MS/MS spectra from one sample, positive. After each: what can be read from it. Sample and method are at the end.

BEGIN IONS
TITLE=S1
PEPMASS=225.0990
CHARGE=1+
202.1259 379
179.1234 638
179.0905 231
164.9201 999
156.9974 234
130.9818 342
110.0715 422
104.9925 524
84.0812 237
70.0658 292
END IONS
Likely inorganic or metal-containing ion. A better scan would help confirm this. Retention time: 33 s.

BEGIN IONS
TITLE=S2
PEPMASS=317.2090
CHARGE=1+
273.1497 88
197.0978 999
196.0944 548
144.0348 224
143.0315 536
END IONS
Ion formula probably C15H29N2O5+. A better scan would help confirm this. Some main peaks are unassigned, so the spectrum may be mixed. Retention time: 33 s.

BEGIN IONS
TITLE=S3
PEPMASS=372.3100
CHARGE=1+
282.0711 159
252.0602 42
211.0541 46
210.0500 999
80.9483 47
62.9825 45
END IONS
The ion is C21H42NO4+. A better scan would help confirm this. Some main peaks are unassigned, so the spectrum may be mixed. Retention time: 34 s.

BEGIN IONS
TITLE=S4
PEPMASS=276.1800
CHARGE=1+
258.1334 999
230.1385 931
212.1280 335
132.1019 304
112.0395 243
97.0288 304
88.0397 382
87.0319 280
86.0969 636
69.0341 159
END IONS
Likely inorganic or metal-containing ion. A better scan would help confirm this. Retention time: 34 s.

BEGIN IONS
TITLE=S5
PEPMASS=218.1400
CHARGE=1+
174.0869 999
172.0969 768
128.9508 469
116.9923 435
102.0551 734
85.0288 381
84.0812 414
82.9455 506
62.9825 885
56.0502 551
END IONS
The ion is C10H20NO4+. A better scan would help confirm this. Retention time: 34 s.

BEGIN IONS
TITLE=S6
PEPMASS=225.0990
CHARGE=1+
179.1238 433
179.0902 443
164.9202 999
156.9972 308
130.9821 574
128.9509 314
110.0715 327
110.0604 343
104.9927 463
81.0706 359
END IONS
Likely inorganic or metal-containing ion. A better scan would help confirm this. Retention time: 35 s.

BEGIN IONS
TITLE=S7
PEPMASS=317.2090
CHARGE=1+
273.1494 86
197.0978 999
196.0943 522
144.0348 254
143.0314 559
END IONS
Ion formula probably C15H29N2O5+. A better scan would help confirm this. Some main peaks are unassigned, so the spectrum may be mixed. Retention time: 35 s.

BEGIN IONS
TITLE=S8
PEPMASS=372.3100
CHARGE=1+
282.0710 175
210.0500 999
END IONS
Ion formula probably C21H42NO4+. A better scan would help confirm this. Some main peaks are unassigned, so the spectrum may be mixed. Retention time: 35 s.

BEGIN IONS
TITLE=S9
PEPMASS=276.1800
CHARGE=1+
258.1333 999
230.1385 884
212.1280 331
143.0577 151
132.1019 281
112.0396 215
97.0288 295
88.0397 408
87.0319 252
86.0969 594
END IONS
Likely inorganic or metal-containing ion. A better scan would help confirm this. Retention time: 35 s.

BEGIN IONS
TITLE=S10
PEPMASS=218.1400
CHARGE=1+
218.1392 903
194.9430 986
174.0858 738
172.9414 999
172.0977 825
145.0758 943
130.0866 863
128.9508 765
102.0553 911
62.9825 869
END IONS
The ion is C10H20NO4+. A better scan would help confirm this. Retention time: 36 s.

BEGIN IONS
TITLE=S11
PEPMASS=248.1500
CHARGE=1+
230.1385 999 C11H20NO4+
185.1003 97
119.0899 140
118.0864 148 C5H12NO2+
98.0967 194 C6H12N+
86.0969 328 C5H12N+
85.0481 104
84.0449 231 C4H6NO+
73.0846 189
72.0813 333 C4H10N+
END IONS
Ion formula probably C11H22NO5+. A better scan would help confirm this. Retention time: 36 s.

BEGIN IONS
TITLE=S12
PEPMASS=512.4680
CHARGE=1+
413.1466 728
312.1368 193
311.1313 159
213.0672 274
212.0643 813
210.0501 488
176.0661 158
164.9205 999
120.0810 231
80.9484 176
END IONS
Small ions: 120.0810 C8H10N+. Commonly read as 120.0810 (phenylalanine immonium), though other structures fit. No formula scored well. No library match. Retention time: 36 s.

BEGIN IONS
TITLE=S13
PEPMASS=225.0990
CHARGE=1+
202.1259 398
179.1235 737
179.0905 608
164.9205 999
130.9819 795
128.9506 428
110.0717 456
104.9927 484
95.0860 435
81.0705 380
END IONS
Likely inorganic or metal-containing ion. A better scan would help confirm this. Retention time: 36 s.

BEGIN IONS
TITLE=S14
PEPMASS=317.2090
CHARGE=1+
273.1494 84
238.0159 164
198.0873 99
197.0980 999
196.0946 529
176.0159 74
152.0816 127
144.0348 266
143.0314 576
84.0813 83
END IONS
Ion formula probably C15H29N2O5+. A better scan would help confirm this. Some main peaks are unassigned, so the spectrum may be mixed. Retention time: 36 s.

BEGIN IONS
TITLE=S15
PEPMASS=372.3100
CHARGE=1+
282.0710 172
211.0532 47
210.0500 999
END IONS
Ion formula probably C21H42NO4+. A better scan would help confirm this. Some main peaks are unassigned, so the spectrum may be mixed. Retention time: 37 s.

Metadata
Species: Papio
Instrument: Q Exactive
Study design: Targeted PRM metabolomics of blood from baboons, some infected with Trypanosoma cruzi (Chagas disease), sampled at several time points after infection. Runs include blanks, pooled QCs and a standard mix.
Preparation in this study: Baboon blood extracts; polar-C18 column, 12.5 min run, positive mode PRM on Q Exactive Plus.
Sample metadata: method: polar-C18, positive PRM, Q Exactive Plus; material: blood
Project: Massive UTEP BB Pos PRM 04192019
